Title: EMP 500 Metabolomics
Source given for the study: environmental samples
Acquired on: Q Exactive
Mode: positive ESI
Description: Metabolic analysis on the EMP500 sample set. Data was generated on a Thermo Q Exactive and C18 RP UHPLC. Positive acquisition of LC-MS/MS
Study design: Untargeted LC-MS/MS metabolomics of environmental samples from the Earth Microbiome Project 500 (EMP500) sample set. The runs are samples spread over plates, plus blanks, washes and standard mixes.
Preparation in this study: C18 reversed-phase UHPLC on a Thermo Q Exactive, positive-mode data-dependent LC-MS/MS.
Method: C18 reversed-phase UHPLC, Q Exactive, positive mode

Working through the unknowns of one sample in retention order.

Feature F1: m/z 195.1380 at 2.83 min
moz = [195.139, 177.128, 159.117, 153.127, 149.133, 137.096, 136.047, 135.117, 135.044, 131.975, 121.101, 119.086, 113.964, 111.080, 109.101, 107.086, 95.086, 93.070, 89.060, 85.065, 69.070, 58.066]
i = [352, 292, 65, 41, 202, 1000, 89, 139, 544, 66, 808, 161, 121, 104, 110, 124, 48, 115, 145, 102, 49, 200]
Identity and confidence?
Ion formula C12H19O2+; adduct and structure open. A better scan would help confirm this. Estimated probability 0.98.
Peaks:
- 69.070 C5H9+ loss of C7H10O2
- 85.065 C5H9O+ loss of C7H10O
- 93.070 C7H9+ loss of C5H10O2
- 95.086 C7H11+ loss of C5H8O2
- 107.086 C8H11+ loss of C4H8O2
- 109.101 C8H13+ loss of C4H6O2
- 111.080 C7H11O+ loss of C5H8O
- 119.086 C9H11+ loss of C3H8O2
- 121.101 C9H13+ loss of C3H6O2
- 135.117 C10H15+ loss of C2H4O2
- 137.096 C9H13O+ loss of C3H6O
- 149.133 C11H17+ loss of CH2O2
- 153.127 C10H17O+ loss of C2H2O
- 159.117 C12H15+ loss of 2 H2O
- 177.128 C12H17O+ loss of H2O
- 195.139 precursor

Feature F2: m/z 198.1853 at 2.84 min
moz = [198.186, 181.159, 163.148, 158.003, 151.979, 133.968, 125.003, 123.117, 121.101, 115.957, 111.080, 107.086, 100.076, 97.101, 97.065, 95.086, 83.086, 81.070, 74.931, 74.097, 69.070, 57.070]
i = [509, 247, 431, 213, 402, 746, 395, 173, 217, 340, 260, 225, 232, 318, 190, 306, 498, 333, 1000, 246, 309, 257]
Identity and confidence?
Ion formula C12H24NO+; adduct and structure open. A better scan would help confirm this. Estimated probability 0.92.
Peaks:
- 57.070 C4H9+ loss of C8H15NO
- 69.070 C5H9+ loss of C7H15NO
- 74.097 C4H12N+ loss of C8H12O
- 81.070 C6H9+ loss of C6H15NO
- 83.086 C6H11+ loss of C6H13NO
- 95.086 C7H11+ loss of C5H13NO
- 97.065 C6H9O+ loss of C6H15N
- 97.101 C7H13+ loss of C5H11NO
- 100.076 C5H10NO+ loss of C7H14
- 107.086 C8H11+ loss of C4H13NO
- 111.080 C7H11O+ loss of C5H13N
- 121.101 C9H13+ loss of C3H11NO
- 123.117 C9H15+ loss of C3H9NO
- 163.148 C12H19+ loss of H2O + NH3
- 181.159 C12H21O+ loss of NH3
- 198.186 precursor

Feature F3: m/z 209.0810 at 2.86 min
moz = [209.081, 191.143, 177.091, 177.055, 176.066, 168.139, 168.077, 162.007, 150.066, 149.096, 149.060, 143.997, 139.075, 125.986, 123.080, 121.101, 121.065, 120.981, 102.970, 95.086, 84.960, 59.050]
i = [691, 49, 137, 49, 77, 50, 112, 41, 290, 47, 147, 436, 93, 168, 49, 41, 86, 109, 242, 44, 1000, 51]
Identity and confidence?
Best ion formula, uncertain: C11H13O4+. Some main peaks are unassigned, so the spectrum may be mixed.

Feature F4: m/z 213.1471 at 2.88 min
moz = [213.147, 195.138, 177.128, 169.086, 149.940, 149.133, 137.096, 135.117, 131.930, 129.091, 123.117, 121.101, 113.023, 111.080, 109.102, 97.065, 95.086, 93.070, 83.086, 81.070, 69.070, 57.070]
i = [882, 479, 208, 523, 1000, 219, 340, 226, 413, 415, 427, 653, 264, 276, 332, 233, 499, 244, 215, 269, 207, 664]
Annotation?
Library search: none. Formula: undetermined. By mass alone: 149.133 C11H17+, 135.117 C10H15+, 123.117 C9H15+, 121.101 C9H13+, 113.023 C5H5O3+, 109.102 C8H13+, 95.086 C7H11+, 93.070 C7H9+, 83.086 C6H11+, 81.070 C6H9+, 69.070 C5H9+, 57.070 C4H9+.

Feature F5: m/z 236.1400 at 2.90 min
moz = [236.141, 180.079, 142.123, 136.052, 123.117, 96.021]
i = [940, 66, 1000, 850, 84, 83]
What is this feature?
Best ion formula, uncertain: C11H23ClNO2+. A better scan would help confirm this. Estimated probability 0.54.
Peaks:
- 96.021 C2H7ClNO+ loss of C9H16O
- 123.117 C9H15+ loss of C2H8ClNO2
- 136.052 C5H11ClNO+ loss of C6H12O
- 142.123 C8H16NO+ loss of C3H7ClO
- 180.079 C7H15ClNO2+ loss of C4H8
- 236.141 precursor

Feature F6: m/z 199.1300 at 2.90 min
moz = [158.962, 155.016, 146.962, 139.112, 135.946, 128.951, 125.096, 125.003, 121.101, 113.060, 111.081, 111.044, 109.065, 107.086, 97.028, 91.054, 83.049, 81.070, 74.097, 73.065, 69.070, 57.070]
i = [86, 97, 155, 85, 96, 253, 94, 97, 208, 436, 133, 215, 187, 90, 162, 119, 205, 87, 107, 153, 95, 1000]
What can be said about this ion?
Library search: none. Formula: undetermined. By mass alone: 73.065 C4H9O+, 57.070 C4H9+.

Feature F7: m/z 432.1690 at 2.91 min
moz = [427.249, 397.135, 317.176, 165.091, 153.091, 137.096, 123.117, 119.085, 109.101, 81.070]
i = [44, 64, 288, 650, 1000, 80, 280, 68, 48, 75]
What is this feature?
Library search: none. Ranked ion formulas (unconfirmed): C19H32NO6P2+ (score 0.10, explains 91%). By mass alone: 123.117 C9H15+, 119.085 C9H11+, 81.070 C6H9+.

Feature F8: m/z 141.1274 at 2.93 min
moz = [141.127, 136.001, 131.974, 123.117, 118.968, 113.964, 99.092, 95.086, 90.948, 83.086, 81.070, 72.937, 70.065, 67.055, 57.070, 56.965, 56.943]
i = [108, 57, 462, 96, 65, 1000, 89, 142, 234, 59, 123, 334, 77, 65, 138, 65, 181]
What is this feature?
C9H17O+; most likely C9H16O as [M+H]+. No structure assigned. Some main peaks are unassigned, so the spectrum may be mixed.

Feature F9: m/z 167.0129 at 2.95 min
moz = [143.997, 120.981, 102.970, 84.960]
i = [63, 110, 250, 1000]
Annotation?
Likely inorganic or metal-containing ion. Estimated probability 0.80.

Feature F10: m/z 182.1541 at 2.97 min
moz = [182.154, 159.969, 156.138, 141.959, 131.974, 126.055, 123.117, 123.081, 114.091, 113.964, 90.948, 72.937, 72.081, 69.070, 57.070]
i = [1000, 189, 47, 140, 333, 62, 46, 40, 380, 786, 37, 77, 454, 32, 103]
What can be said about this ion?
Ion formula C11H20NO+; adduct and structure open. Another ion of the same compound would help confirm this.

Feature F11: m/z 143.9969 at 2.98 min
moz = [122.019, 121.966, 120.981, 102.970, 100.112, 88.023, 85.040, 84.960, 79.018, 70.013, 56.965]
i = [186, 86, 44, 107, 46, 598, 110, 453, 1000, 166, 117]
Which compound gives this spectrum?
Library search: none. Formula: undetermined. By mass alone: 79.018 C5H3O+.

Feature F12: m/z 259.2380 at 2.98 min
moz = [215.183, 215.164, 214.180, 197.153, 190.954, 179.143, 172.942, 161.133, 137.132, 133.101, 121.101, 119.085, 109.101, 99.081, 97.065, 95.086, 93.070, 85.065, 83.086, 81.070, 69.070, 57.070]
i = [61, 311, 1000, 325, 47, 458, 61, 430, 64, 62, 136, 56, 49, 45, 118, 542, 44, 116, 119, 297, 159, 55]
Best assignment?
C14H31N2O2+; most likely C14H30N2O2 as [M+H]+. No structure assigned. A better scan would help confirm this. Estimated probability 0.75.
Peaks:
- 57.070 C4H9+
- 69.070 C5H9+ loss of C9H22N2O2
- 81.070 C6H9+ loss of C8H22N2O2
- 83.086 C6H11+ loss of C8H20N2O2
- 85.065 C5H9O+ loss of C9H22N2O
- 93.070 C7H9+ loss of C7H22N2O2
- 95.086 C7H11+ loss of C7H20N2O2
- 97.065 C6H9O+ loss of C8H22N2O
- 99.081 C6H11O+ loss of C8H20N2O
- 109.101 C8H13+ loss of C6H18N2O2
- 119.085 C9H11+ loss of C5H20N2O2
- 121.101 C9H13+ loss of C5H18N2O2
- 133.101 C10H13+ loss of C4H18N2O2
- 137.132 C10H17+ loss of C4H14N2O2
- 214.180 C12H24NO2+ loss of C2H7N

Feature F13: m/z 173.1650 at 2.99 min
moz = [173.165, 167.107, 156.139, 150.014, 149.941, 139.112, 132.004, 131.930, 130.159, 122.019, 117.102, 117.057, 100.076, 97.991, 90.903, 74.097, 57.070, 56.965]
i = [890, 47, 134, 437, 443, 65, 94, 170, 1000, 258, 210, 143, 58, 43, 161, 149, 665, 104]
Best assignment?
Tentatively 1,1-dibutylurea, CCCCN(CCCC)C(N)=O or a related isomer (C9H20N2O, [M+H]+). Estimated probability 0.51.
Chance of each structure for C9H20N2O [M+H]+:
- 1,1-dibutylurea, CCCCN(CCCC)C(N)=O (23%)
- none of these (77%)
Peaks:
- 57.070 C4H9+ loss of C5H12N2O
- 74.097 C4H12N+ loss of C5H9NO
- 100.076 C5H10NO+ loss of C4H11N
- 117.102 C5H13N2O+ loss of C4H8
- 130.159 C8H20N+ loss of HNCO
- 156.139 C9H18NO+ loss of NH3
- 173.165 precursor

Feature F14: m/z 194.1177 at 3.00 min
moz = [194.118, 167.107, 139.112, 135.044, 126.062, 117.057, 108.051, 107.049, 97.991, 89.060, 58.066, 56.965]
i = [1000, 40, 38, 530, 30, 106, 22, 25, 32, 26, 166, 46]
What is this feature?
C11H16NO2+; most likely C11H16NO2 as [M]+. No structure assigned. Estimated probability 0.83.
Chance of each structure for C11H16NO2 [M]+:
- (4-carboxyphenyl)methyl-trimethylazanium, C[N+](C)(C)Cc1ccc(C(=O)O)cc1 (57%)
- (3-carboxyphenyl)methyl-trimethylazanium, C[N+](C)(C)Cc1cccc(C(=O)O)c1 (6%)
- none of these (37%)
Peaks:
- 58.066 C3H8N+ loss of C8H8O2
- 107.049 C7H7O+ loss of C4H9NO
- 117.057 C8H7N+•
- 135.044 C8H7O2+ loss of C3H9N
- 139.112 C9H15O+ loss of C2HNO
- 167.107 C10H15O2+ loss of HCN
- 194.118 precursor

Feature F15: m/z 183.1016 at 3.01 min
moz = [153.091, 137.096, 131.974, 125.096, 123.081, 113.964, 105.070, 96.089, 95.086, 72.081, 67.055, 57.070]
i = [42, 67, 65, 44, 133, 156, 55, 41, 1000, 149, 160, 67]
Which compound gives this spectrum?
C10H15O3+; most likely C10H14O3 as [M+H]+. No structure assigned. Estimated probability 0.80.
Chance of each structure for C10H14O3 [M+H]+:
- methyl 3,3-dimethyl-6-oxocyclohexene-1-carboxylate, COC(=O)C1=CC(C)(C)CCC1=O (15%)
- methyl 2,6-dimethyl-4-oxocyclohex-2-ene-1-carboxylate, COC(=O)C1C(C)=CC(=O)CC1C (11%)
- (3,6-dimethyl-2-oxocyclohex-3-en-1-yl) acetate, CC(=O)OC1C(=O)C(C)=CCC1C (5%)
- none of these (69%)
Peaks:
- 57.070 C4H9+ loss of C6H6O3
- 67.055 C5H7+ loss of C5H8O3
- 95.086 C7H11+ loss of C3H4O3
- 105.070 C8H9+ loss of C2H6O3
- 123.081 C8H11O+ loss of C2H4O2
- 125.096 C8H13O+ loss of C2H2O2
- 137.096 C9H13O+ loss of CH2O2
- 153.091 C9H13O2+ loss of CH2O

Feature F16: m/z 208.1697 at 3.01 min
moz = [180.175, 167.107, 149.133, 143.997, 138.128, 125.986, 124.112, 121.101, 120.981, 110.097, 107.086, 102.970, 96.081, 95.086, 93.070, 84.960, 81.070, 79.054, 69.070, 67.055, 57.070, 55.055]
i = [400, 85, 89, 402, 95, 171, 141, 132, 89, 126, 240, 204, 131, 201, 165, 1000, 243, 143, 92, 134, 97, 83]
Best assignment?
Best ion formula, uncertain: C13H22NO+. Estimated probability 0.58.
Chance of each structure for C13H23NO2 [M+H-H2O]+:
- 12-cyanododecanoic acid, N#CCCCCCCCCCCCC(=O)O (12%)
- none of these (88%)
Peaks:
- 55.055 C4H7+ loss of C9H15NO
- 57.070 C4H9+ loss of C9H13NO
- 67.055 C5H7+ loss of C8H15NO
- 69.070 C5H9+ loss of C8H13NO
- 79.054 C6H7+ loss of C7H15NO
- 81.070 C6H9+ loss of C7H13NO
- 93.070 C7H9+ loss of C6H13NO
- 95.086 C7H11+ loss of C6H11NO
- 96.081 C6H10N+ loss of C7H12O
- 107.086 C8H11+ loss of C5H11NO
- 110.097 C7H12N+ loss of C6H10O
- 121.101 C9H13+ loss of C4H9NO
- 124.112 C8H14N+ loss of C5H8O
- 138.128 C9H16N+ loss of C4H6O
- 149.133 C11H17+ loss of C2H5NO
- 180.175 C12H22N+ loss of CO

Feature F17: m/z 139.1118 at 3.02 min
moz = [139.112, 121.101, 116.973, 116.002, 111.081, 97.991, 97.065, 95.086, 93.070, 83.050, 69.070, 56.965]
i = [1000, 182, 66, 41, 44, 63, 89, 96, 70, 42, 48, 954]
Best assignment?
Ion formula C9H15O+; adduct and structure open.

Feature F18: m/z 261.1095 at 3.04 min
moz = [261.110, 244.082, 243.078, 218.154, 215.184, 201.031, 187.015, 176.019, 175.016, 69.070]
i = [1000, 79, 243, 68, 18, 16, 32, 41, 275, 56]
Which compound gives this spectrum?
Best ion formula, uncertain: C13H18NaO4+. A better scan would help confirm this.

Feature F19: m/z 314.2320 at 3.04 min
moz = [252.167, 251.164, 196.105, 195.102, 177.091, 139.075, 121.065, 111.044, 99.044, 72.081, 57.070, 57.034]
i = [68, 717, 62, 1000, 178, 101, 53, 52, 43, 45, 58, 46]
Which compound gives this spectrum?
Ion formula C17H32NO4+; adduct and structure open. A better scan would help confirm this. Some main peaks are unassigned, so the spectrum may be mixed.

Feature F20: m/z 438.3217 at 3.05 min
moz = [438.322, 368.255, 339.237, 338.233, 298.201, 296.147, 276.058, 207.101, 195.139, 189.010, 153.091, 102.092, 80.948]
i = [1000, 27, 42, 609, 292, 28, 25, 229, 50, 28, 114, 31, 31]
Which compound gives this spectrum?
Best ion formula, uncertain: C25H44NO5+. A better scan would help confirm this. Estimated probability 0.80.
Peaks:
- 102.092 C5H12NO+
- 153.091 C9H13O2+
- 195.139 C12H19O2+
- 207.101 C12H15O3+
- 298.201 C16H28NO4+ loss of C9H16O
- 338.233 C19H32NO4+ loss of C6H12O
- 438.322 precursor

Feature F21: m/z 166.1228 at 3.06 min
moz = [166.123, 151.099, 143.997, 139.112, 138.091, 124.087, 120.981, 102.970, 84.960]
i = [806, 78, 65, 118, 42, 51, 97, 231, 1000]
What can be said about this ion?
Best ion formula, uncertain: C10H16NO+. Some main peaks are unassigned, so the spectrum may be mixed.

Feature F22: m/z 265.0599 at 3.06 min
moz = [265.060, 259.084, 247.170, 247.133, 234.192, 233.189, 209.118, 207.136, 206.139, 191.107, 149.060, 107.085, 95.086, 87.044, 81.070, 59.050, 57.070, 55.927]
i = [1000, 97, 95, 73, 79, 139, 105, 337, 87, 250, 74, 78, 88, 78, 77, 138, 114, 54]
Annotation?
Best ion formula, uncertain: C11H15NaO4P+. Another ion of the same compound would help confirm this.
